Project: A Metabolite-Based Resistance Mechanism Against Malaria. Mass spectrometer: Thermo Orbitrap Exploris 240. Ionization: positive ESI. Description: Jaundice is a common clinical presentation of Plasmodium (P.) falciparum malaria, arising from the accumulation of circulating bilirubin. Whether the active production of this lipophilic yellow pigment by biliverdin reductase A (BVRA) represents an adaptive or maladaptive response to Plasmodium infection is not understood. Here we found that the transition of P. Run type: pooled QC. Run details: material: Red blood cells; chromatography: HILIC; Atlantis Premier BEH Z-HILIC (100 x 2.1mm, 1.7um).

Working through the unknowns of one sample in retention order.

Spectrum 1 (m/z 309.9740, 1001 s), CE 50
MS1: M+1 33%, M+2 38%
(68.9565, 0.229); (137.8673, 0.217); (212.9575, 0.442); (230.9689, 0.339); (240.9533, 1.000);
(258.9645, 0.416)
Likely inorganic or metal-containing ion. (p = 0.80)

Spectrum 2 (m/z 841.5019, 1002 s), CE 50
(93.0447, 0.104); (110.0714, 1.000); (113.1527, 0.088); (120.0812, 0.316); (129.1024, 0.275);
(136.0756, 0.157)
Formula: undetermined. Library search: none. The spectrum may be mixed.

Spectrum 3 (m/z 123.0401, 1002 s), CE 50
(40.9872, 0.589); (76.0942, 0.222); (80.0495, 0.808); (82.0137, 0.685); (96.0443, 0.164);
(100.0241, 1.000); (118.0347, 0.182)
Probably not a sample metabolite as such: magnesium adduct ion, MgC4H7N2O+. (p = 0.75) The spectrum may be mixed.

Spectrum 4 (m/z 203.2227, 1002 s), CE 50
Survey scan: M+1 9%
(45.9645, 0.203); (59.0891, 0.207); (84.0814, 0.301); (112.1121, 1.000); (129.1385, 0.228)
Assigned ions: 129.1385 C7H17N2+, 84.0814 C5H10N+. Composition C10H27N4+; not identified further. Some main peaks are unassigned, so the spectrum may be mixed.

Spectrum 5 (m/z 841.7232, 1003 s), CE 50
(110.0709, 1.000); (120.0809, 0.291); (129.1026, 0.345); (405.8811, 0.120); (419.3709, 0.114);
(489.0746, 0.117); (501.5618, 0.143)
Formula: undetermined. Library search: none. The spectrum may be mixed.

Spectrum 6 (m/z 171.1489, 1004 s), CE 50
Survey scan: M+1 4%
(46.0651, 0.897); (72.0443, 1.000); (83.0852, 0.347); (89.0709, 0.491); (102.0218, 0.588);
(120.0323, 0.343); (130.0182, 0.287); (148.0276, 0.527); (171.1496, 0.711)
Likely 3-Cyclohexyl-1,1-dimethylurea, CN(C)C(=O)NC1CCCCC1 (C9H18N2O, [M+H]+). (p = 0.85).
Possible structures for C9H18N2O [M+H]+ (probability): 3-Cyclohexyl-1,1-dimethylurea, CN(C)C(=O)NC1CCCCC1: 0.85; other: 0.15

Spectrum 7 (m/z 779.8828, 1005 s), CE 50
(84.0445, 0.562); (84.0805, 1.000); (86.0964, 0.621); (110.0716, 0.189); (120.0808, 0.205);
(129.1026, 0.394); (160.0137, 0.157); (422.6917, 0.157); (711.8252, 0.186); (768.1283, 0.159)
Formula: undetermined. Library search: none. The spectrum may be mixed.

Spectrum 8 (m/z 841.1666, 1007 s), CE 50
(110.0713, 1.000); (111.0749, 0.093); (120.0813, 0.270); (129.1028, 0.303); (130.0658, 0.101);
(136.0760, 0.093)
Formula: undetermined. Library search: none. The spectrum may be mixed.

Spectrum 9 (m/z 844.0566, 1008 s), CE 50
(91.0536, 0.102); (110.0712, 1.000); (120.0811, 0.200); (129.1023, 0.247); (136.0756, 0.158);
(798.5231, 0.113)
Formula: undetermined. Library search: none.

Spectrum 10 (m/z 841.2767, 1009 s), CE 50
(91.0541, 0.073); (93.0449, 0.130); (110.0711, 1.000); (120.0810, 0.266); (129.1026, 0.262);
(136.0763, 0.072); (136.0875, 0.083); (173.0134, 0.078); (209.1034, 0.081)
Formula: undetermined. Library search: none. The spectrum may be mixed.

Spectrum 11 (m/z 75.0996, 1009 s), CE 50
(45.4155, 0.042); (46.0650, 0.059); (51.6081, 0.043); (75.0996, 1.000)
Composition C4H12N+; not identified further. The selected precursor is its M+1 isotope peak.

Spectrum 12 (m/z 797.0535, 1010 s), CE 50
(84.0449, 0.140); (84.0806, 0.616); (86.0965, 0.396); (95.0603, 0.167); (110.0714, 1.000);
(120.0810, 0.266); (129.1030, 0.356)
Formula: undetermined. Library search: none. The spectrum may be mixed.

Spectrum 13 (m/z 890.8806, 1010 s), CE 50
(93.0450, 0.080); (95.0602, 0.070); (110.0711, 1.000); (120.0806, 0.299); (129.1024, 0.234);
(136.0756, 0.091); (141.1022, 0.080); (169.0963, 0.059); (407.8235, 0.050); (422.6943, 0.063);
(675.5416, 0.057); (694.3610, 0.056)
Formula: undetermined. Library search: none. The spectrum may be mixed.

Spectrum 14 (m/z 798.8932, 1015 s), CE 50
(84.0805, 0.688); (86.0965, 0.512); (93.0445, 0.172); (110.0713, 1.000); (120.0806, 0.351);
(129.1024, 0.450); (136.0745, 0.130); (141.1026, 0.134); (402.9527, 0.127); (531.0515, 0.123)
Formula: undetermined. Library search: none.

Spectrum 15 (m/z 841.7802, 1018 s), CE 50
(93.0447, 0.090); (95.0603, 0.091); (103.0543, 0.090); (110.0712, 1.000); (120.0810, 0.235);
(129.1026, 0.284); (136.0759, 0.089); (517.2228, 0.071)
Formula: undetermined. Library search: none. The spectrum may be mixed.

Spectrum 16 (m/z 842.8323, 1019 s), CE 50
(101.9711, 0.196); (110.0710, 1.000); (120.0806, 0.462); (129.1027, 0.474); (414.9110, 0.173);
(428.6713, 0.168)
Formula: undetermined. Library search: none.

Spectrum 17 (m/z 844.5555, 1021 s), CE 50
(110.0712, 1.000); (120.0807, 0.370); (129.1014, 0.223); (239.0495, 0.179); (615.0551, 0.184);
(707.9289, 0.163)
Formula: undetermined. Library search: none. The spectrum may be mixed.

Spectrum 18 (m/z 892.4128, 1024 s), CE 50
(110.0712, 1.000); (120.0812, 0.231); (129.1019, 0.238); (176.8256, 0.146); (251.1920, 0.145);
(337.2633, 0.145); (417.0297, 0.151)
Formula: undetermined. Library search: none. The spectrum may be mixed.

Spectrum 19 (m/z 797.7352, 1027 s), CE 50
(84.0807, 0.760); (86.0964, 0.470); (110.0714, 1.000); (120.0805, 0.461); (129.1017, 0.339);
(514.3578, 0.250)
Formula: undetermined. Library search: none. The spectrum may be mixed.

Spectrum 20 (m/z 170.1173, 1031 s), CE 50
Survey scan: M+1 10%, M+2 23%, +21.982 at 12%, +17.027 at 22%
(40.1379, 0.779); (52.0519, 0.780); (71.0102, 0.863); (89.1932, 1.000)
Composition C9H16NO2+; not identified further. This scan alone may not settle the call. Some main peaks are unassigned, so the spectrum may be mixed.

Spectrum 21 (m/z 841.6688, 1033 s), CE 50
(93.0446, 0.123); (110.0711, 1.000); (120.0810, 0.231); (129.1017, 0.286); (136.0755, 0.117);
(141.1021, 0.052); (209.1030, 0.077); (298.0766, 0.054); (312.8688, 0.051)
Formula: undetermined. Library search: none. The spectrum may be mixed.

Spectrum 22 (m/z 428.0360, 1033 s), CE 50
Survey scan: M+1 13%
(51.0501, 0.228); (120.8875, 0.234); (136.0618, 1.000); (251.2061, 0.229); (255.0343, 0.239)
Tentatively Adenosine 3',5'-diphosphate, Nc1ncnc2c1ncn2C1OC(COP(=O)(O)O)C(OP(=O)(O)O)C1O or a related isomer (C10H15N5O10P2, [M+H]+). Likely class: Purine nucleotides. (p = 0.53).
Possible structures for C10H15N5O10P2 [M+H]+ (probability): Adenosine 3',5'-diphosphate, Nc1ncnc2c1ncn2C1OC(COP(=O)(O)O)C(OP(=O)(O)O)C1O: 0.34; Adenosine 5'-diphosphate, Nc1ncnc2c1ncn2C1OC(COP(=O)(O)OP(=O)(O)O)C(O)C1O: 0.04; adenosine-2'-5'-diphosphate, Nc1ncnc2c1ncn2C1OC(COP(=O)(O)O)C(O)C1OP(=O)(O)O: 0.03; other: 0.59

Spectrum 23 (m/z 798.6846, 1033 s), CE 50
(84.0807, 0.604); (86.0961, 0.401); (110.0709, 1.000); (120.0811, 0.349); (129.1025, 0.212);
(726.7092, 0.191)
Formula: undetermined. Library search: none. The spectrum may be mixed.

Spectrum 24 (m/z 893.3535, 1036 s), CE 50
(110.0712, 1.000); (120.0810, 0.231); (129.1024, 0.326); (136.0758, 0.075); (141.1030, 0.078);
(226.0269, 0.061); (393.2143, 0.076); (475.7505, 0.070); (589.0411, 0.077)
Formula: undetermined. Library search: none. The spectrum may be mixed.

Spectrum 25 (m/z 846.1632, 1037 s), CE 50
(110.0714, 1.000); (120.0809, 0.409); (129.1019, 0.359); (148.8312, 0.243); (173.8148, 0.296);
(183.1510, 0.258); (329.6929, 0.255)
Formula: undetermined. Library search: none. The spectrum may be mixed.

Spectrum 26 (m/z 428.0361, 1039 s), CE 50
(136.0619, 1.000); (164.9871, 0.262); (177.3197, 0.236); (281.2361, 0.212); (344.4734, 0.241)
Peaks explained: 164.9871 C4H7O3P2+, 136.0619 C5H6N5+. Tentatively Adenosine 3',5'-diphosphate, Nc1ncnc2c1ncn2C1OC(COP(=O)(O)O)C(OP(=O)(O)O)C1O or a related isomer (C10H15N5O10P2, [M+H]+). Likely class: Purine nucleotides. (p = 0.64).
Possible structures for C10H15N5O10P2 [M+H]+ (probability): Adenosine 5'-diphosphate, Nc1ncnc2c1ncn2C1OC(COP(=O)(O)OP(=O)(O)O)C(O)C1O: 0.30; Adenosine 3',5'-diphosphate, Nc1ncnc2c1ncn2C1OC(COP(=O)(O)O)C(OP(=O)(O)O)C1O: 0.05; adenosine-2'-5'-diphosphate, Nc1ncnc2c1ncn2C1OC(COP(=O)(O)O)C(O)C1OP(=O)(O)O: 0.04; other: 0.61

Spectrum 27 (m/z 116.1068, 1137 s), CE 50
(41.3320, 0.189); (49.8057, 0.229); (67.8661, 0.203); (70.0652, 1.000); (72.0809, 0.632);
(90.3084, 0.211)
Losses from the precursor: C2H6O to 70.0652. Assigned ions: 72.0809 C4H10N+, 70.0652 C4H8N+. Composition C6H14NO+; not identified further. (p = 1.00) The spectrum may be mixed.

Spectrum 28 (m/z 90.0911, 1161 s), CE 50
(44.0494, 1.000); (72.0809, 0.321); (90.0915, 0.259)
Losses from the precursor: H2O to 72.0809, C2H6O to 44.0494. Likely formula C4H11NO ([M+H]+, ion C4H12NO+). (p = 0.99) The spectrum may be mixed.
Possible structures for C4H11NO [M+H]+ (probability): Dimethylethanolamine, CN(C)CCO: 0.40; 2-(ethylamino)ethanol, CCNCCO: 0.12; 3-(methylamino)propan-1-ol, CNCCCO: 0.04; other: 0.44

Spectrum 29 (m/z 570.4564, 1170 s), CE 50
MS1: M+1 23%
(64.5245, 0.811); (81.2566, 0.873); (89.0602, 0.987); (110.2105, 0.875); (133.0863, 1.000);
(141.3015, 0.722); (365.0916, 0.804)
Peaks explained: 133.0863 C6H13O3+, 89.0602 C4H9O2+. Tentative composition C29H64NO9+. Some main peaks are unassigned, so the spectrum may be mixed.

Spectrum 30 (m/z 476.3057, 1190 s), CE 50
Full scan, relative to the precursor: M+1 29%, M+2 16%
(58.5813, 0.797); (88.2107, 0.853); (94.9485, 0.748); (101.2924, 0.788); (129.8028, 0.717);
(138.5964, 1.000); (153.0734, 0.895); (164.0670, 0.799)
Tentative composition C20H46NO11+. This scan alone may not settle the call. Some main peaks are unassigned, so the spectrum may be mixed.

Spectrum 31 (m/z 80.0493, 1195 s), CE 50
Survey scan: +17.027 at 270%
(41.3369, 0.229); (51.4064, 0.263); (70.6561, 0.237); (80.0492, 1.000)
Composition C5H6N+; not identified further. May be an in-source fragment.
